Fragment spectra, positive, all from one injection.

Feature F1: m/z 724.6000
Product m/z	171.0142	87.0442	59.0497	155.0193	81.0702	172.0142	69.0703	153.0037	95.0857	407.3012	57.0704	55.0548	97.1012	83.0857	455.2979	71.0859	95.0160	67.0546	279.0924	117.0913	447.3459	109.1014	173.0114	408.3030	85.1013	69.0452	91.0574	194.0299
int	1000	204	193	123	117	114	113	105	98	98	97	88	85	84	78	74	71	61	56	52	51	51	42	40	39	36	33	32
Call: Fragments with one fitting formula: 117.0913 C6H13O2+, 109.1014 C8H13+, 97.1012 C7H13+, 95.0857 C7H11+, 87.0442 C4H7O2+, 83.0857 C6H11+, 81.0702 C6H9+, 71.0859 C5H11+, 69.0703 C5H9+, 67.0546 C5H7+, 59.0497 C3H7O+, 57.0704 C4H9+, 55.0548 C4H7+. tR 429 s.

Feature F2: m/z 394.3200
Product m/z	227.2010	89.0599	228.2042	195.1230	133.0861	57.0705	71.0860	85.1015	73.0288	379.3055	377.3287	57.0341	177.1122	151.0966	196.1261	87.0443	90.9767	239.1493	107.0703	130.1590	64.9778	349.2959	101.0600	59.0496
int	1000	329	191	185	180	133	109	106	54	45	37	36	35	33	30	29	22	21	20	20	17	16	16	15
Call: Likely formula C20H40O6 ([M+NH4]+, ion C20H44NO6+). Some main peaks are unassigned, so the spectrum may be mixed. tR 428 s.

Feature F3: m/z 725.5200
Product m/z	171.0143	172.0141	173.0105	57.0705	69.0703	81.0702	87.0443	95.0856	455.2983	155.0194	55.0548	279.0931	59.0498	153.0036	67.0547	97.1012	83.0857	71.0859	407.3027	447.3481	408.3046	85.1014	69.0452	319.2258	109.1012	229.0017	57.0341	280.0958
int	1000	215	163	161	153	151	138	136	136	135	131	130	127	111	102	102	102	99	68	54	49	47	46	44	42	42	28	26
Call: Fragments with one fitting formula: 97.1012 C7H13+, 95.0856 C7H11+, 87.0443 C4H7O2+, 83.0857 C6H11+, 81.0702 C6H9+, 71.0859 C5H11+, 69.0703 C5H9+, 67.0547 C5H7+, 59.0498 C3H7O+, 57.0705 C4H9+, 55.0548 C4H7+. tR 426 s.

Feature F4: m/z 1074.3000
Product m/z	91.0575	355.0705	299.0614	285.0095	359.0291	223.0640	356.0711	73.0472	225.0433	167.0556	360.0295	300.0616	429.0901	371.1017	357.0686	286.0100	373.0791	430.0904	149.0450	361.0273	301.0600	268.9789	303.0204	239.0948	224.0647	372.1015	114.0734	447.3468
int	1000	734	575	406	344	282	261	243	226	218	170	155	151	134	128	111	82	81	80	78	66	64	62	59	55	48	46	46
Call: Reads as siloxane background ion. Estimated probability 0.95. tR 429 s.

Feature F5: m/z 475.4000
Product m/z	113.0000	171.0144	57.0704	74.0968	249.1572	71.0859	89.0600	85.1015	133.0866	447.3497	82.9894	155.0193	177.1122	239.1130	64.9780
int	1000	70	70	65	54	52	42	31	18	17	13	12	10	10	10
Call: Fragments with one fitting formula: 74.0968 C4H12N+, 71.0859 C5H11+, 57.0704 C4H9+. tR 425 s.

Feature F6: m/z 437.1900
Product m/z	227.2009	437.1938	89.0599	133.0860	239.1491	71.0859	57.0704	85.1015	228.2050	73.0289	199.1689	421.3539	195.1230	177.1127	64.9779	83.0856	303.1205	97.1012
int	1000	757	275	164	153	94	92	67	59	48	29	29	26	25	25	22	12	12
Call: Fragments with one fitting formula: 89.0599 C4H9O2+, 85.1015 C6H13+, 71.0859 C5H11+, 57.0704 C4H9+. Possible markers: 89.0599 (polyethylene glycol unit). Candidate ion formulas, none certain: C19H30N2NaO8+ (score 0.27, explains 88%). tR 427 s.

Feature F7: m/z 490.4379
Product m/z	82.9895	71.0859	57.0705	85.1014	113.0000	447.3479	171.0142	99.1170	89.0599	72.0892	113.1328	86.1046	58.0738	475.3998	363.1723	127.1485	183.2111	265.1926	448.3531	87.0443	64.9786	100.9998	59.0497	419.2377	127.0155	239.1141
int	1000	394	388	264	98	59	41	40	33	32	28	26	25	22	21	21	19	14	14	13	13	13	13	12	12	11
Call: Fragments with one fitting formula: 85.1014 C6H13+, 71.0859 C5H11+, 57.0705 C4H9+. tR 425 s.

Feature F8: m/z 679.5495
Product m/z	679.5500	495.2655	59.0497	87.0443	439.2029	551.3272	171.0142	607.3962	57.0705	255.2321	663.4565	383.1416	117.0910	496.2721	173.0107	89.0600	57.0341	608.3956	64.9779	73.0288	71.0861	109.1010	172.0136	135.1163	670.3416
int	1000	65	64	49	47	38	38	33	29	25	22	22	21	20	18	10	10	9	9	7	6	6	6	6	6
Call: Fragments with one fitting formula: 135.1163 C10H15+, 109.1010 C8H13+, 89.0600 C4H9O2+, 87.0443 C4H7O2+, 73.0288 C3H5O2+, 71.0861 C5H11+, 59.0497 C3H7O+, 57.0705 C4H9+, 57.0341 C3H5O+. Possible markers: 89.0600 (polyethylene glycol unit). tR 431 s.

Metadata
Acquired on: Q Exactive
Preparation in this study: Thermo Vanquish UHPLC coupled to Q Exactive, data-dependent acquisition, positive ionisation mode.
Method: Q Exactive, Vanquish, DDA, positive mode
Project: cyclic peptide 94NPD2 - positive mode
Accession: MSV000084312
